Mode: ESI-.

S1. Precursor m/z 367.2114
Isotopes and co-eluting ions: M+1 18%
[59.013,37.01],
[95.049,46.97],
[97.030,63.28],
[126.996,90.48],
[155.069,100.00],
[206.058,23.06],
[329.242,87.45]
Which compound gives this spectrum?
Ion formula probably C20H31O6-. A better scan would help confirm this. Some main peaks are unassigned, so the spectrum may be mixed. Elutes at 2.5 min. Collision energy 30.

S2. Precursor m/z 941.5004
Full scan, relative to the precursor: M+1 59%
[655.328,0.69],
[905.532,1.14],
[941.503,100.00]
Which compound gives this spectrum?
Ion formula probably C49H79ClO13P-. Another ion of the same compound would help confirm this. Elutes at 2.6 min. Collision energy 30.

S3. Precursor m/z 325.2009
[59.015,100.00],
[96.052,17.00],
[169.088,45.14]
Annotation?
Ion formula probably C18H29O5-. Estimated probability 0.83. Elutes at 2.5 min. Collision energy 30.
Annotated peaks: 169.088 = C9H13O3-; 59.015 = C2H3O2-

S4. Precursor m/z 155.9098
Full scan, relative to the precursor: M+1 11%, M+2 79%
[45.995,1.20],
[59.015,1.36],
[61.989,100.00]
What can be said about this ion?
Likely inorganic or metal-containing ion. A better scan would help confirm this. Estimated probability 0.78. Elutes at 2.7 min. Collision energy 30.

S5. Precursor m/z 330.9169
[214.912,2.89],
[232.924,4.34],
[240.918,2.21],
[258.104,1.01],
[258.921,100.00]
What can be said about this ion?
Likely metal adduct ion. Estimated probability 0.61. Elutes at 2.7 min. Collision energy 30.

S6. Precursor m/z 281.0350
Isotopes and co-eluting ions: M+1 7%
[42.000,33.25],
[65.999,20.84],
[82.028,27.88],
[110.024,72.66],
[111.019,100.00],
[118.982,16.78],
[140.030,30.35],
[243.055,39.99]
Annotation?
[M+Cl]- of C9H11FN2O5; best candidate, uncertain: 2'-Deoxy-2'-fluoro-L-uridine, O=c1ccn(C2OC(CO)C(O)C2F)c(=O)[nH]1. Estimated probability 0.53. Elutes at 2.6 min. Collision energy 30.
Annotated peaks: 118.982 = C3HClFN2-; 82.028 = C4H4NO-; 42.000 = CNO-

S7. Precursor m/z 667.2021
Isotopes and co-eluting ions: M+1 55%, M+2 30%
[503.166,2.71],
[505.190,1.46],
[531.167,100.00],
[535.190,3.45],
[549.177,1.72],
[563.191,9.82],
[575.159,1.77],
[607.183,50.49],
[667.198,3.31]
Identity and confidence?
Ion formula probably C34H35O14-. Estimated probability 0.57. Elutes at 2.6 min. Collision energy 30.
Annotated peaks: 667.198 = C34H35O14- precursor; 607.183 = C32H31O12- (loss of C2H4O2); 563.191 = C31H31O10-

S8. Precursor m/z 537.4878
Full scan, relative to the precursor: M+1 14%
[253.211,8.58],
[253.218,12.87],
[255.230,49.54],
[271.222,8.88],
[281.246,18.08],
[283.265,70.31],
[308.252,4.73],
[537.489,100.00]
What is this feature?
Tentatively Hexadecanoyl-8-hydroxyoctadecanoate ester, CCCCCCCCCCCCCCCC(=O)OC(CCCCCCCCCC)CCCCCCC(=O)O or a related isomer (C34H66O4, [M-H]-). Likely class: Fatty Acyls. Estimated probability 0.52. Elutes at 2.5 min. Collision energy 30.
Annotated peaks: 537.489 = C34H65O4- precursor; 283.265 = C18H35O2-; 281.246 = C18H33O2-; 255.230 = C16H31O2-; 253.218 = C16H29O2-

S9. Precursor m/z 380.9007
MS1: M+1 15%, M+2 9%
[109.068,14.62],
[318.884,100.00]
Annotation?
Likely inorganic or metal-containing ion. A better scan would help confirm this. Estimated probability 0.78. Elutes at 2.7 min. Collision energy 30.

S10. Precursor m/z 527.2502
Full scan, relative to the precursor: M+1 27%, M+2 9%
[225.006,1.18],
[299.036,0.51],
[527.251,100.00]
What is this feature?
[M-H]- of SQMG 14:0, C23H44O11S. Estimated probability 0.97. Elutes at 2.7 min. Collision energy 30.
Annotated peaks: 527.251 = C23H43O11S- precursor; 225.006 = C6H9O7S-

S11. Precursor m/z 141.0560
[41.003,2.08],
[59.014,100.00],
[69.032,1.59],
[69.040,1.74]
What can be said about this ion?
C7H9O3-; most likely C7H10O3 as [M-H]-. No structure assigned. Estimated probability 0.87. The spectrum may be mixed. Elutes at 2.5 min. Collision energy 30.
Annotated peaks: 59.014 = C2H3O2- (loss of C5H6O)

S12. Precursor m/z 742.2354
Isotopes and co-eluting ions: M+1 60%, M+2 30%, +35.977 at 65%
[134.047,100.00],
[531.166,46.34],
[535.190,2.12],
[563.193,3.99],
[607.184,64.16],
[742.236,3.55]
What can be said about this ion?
Ranked ion formulas (unconfirmed): C29H44NO21-, score 0.28; C36H40NO16-, score 0.24. Elutes at 2.6 min. Collision energy 30.

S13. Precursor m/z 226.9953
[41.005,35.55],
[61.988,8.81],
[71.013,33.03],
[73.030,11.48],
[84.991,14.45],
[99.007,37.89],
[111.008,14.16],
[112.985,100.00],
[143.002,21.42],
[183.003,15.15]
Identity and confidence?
Ion formula probably C6H8ClO7-. Estimated probability 0.53. Elutes at 2.5 min. Collision energy 30.
Annotated peaks: 111.008 = C5H3O3-; 99.007 = C4H3O3-; 84.991 = C3HO3-; 73.030 = C3H5O2-; 71.013 = C3H3O2-; 41.005 = C2HO-
Ranked candidates for C6H8O7 [M+Cl]-: 9% 5-[(1S)-1,2-dihydroxyethyl]-3,4,5-trihydroxyfuran-2-one, O=C1OC(O)(C(O)CO)C(O)=C1O; 6% O=C1OC(C(O)CO)C(O)=C1OO; 85% none of these

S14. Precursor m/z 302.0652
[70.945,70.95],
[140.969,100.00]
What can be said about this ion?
Ion formula probably C10H13ClN5O4-. Another ion of the same compound would help confirm this. Estimated probability 0.76. Elutes at 2.7 min. Collision energy 30.

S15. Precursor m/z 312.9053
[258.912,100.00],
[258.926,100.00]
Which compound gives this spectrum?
Likely inorganic or metal-containing ion. A better scan would help confirm this. Estimated probability 0.78. Elutes at 2.7 min. Collision energy 30.

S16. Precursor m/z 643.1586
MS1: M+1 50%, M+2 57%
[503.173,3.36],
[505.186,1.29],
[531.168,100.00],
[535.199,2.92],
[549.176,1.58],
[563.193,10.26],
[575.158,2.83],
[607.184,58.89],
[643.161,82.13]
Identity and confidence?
Ranked ion formulas (unconfirmed): C25H36ClO17-, score 0.08. Losses from the precursor: HCl to 607.184. Elutes at 2.6 min. Collision energy 30.

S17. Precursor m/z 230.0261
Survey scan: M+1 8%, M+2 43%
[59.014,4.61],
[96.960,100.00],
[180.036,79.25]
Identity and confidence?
Ion formula probably C6H13ClNO4S-. Another ion of the same compound would help confirm this. Estimated probability 0.62. Elutes at 2.5 min. Collision energy 30.
Annotated peaks: 96.960 = HO4S-; 59.014 = C2H3O2-

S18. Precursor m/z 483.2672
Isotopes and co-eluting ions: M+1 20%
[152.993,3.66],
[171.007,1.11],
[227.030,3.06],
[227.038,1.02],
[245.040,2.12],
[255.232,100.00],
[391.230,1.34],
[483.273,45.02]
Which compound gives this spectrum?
A weak lead: LPG 16:0, C22H45O9P, [M-H]-. Estimated probability 0.65. Elutes at 2.6 min. Collision energy 30.
Annotated peaks: 483.273 = C22H44O9P- precursor; 255.232 = C16H31O2-

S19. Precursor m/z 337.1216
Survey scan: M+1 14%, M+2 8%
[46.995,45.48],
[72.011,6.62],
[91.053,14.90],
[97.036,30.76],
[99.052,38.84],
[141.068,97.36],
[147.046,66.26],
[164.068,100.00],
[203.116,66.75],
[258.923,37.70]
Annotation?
Ion formula probably C16H21N2O4S-. Estimated probability 0.63. Elutes at 2.7 min. Collision energy 30.
Annotated peaks: 147.046 = C9H7O2-; 141.068 = C6H9N2O2-; 46.995 = CH3S-
Ranked candidates for C16H22N2O4S [M-H]-: 46% N-acetyl-methionyl-phenylalanine, CSCCC(NC(C)=O)C(=O)NC(Cc1ccccc1)C(=O)O; 54% none of these

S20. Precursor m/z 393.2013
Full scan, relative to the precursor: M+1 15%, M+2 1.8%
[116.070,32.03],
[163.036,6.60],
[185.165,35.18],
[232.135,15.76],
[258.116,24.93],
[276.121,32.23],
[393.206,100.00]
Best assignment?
C20H29N2O6-; most likely C20H30N2O6 as [M-H]-. No structure assigned. Likely class: Carboxylic acids and derivatives. A better scan would help confirm this. Estimated probability 0.88. Elutes at 2.7 min. Collision energy 30.
Annotated peaks: 393.206 = C20H29N2O6- precursor; 276.121 = C15H18NO4-; 232.135 = C14H18NO2-; 185.165 = C10H21N2O-; 163.036 = C4H7N2O5-; 116.070 = C5H10NO2-

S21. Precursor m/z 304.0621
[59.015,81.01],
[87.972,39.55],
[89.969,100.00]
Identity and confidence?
Likely inorganic or metal-containing ion. A better scan would help confirm this. Estimated probability 0.78. Elutes at 2.7 min. Collision energy 30.

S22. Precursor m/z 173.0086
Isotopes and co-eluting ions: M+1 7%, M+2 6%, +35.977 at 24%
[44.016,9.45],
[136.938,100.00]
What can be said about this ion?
The ion is C6H5O6-. A better scan would help confirm this. Some main peaks are unassigned, so the spectrum may be mixed. Elutes at 2.5 min. Collision energy 30.

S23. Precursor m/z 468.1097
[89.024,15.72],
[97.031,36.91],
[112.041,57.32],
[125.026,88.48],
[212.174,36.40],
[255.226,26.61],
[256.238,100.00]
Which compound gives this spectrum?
Low-mass fragments fit 112.041 C5H6NO2-, 89.024 C3H5O3-. Elutes at 2.5 min. Collision energy 30.

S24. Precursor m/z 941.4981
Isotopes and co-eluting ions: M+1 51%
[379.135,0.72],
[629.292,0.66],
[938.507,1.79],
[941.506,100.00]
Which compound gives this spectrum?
Ion formula probably C49H79ClO13P-. Another ion of the same compound would help confirm this. Elutes at 2.5 min. Collision energy 30.

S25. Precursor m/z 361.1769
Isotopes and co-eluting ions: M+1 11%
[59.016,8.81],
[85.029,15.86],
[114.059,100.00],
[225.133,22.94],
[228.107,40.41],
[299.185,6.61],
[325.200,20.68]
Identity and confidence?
Ion formula probably C19H25N2O5-. A better scan would help confirm this. Some main peaks are unassigned, so the spectrum may be mixed. Elutes at 2.5 min. Collision energy 30.

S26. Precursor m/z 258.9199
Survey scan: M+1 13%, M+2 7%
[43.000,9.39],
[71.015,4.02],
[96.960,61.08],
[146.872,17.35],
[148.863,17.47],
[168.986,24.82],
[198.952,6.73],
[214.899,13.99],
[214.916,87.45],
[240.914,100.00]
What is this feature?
Likely inorganic or metal-containing ion. Estimated probability 0.80. Elutes at 2.7 min. Collision energy 30.

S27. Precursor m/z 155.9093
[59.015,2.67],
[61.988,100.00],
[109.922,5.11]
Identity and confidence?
Likely inorganic or metal-containing ion. A better scan would help confirm this. Estimated probability 0.74. Elutes at 2.7 min. Collision energy 30.

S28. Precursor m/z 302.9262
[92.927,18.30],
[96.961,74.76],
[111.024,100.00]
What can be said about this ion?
Likely inorganic or metal-containing ion. A better scan would help confirm this. Estimated probability 0.78. The spectrum may be mixed. Elutes at 2.7 min. Collision energy 30.

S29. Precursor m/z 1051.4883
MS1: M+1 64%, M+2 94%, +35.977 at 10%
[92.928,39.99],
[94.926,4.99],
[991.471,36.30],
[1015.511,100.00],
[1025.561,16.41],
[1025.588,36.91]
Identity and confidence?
Losses from the precursor: HCl to 1015.511, C2H4O2 to 991.471. Elutes at 2.5 min. Collision energy 30.

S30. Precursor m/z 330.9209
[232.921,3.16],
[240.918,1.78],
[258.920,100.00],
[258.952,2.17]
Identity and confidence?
Likely metal adduct ion. Estimated probability 0.61. Elutes at 2.7 min. Collision energy 30.

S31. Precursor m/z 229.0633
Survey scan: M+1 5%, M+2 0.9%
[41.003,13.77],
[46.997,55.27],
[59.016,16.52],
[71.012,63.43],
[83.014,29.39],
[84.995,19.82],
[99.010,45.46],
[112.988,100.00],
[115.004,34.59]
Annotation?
Low-mass fragments fit 99.010 C4H3O3-, 71.012 C3H3O2-, 41.003 C2HO-. Elutes at 2.6 min. Collision energy 30.

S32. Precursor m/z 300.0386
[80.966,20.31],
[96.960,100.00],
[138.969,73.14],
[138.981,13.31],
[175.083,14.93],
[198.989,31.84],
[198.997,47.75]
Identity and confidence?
[M-H]- of C8H15NO9S; best candidate, uncertain: N-Acetylglucosamine 6-sulfate, CC(=O)NC1C(O)OC(COS(=O)(=O)O)C(O)C1O. Likely class: Organooxygen compounds. Estimated probability 0.55. The spectrum may be mixed. Elutes at 2.7 min. Collision energy 30.
Annotated peaks: 138.969 = C2H3O5S-; 96.960 = HO4S-; 80.966 = HO3S-
Ranked candidates for C8H15NO9S [M-H]-: 55% N-Acetylglucosamine 6-sulfate, CC(=O)NC1C(O)OC(COS(=O)(=O)O)C(O)C1O; 3% N-Acetylgalactosamine 6-sulfate, CC(=O)NC(C=O)C(O)C(O)C(O)COS(=O)(=O)O; 42% none of these

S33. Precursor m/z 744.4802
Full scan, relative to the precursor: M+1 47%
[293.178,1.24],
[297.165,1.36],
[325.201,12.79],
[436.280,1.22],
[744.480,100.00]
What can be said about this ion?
Tentatively CCCCCCCCCCCCCCC=COCC(COP(=O)(O)OCCN)OC(=O)CC=CCC1C(O)CC(O)C1C=CC(O)CCCCC or a related isomer (C39H72NO10P, [M-H]-). Likely class: Glycerophospholipids. Estimated probability 0.51. Elutes at 2.4 min. Collision energy 30.
Annotated peaks: 744.480 = C39H71NO10P- precursor; 436.280 = C21H43NO6P-; 325.201 = C18H29O5-
Ranked candidates for C39H72NO10P [M-H]-: 40% CCCCCCCCCCCCCCC=COCC(COP(=O)(O)OCCN)OC(=O)CC=CCC1C(O)CC(O)C1C=CC(O)CCCCC; 37% CCCCCCCCCCCCCCC=COC(COC(=O)CC=CCC1C(O)CC(O)C1C=CC(O)CCCCC)COP(=O)(O)OCCN; 23% none of these

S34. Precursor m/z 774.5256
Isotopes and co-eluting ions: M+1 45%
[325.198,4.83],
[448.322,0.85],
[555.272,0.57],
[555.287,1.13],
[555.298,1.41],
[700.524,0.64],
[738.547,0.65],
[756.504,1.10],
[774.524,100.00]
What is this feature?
Losses from the precursor: HCl to 738.547, C2H2O3 to 700.524. Elutes at 2.4 min. Collision energy 30.

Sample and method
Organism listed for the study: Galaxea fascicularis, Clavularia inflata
Acquired on: ABI Sciex 6600 TripleTOF
Method: HILIC, negative mode
Time: 72 h
Treatment: heat stress (33 °C)
Material: whole coral holobiont
Sample: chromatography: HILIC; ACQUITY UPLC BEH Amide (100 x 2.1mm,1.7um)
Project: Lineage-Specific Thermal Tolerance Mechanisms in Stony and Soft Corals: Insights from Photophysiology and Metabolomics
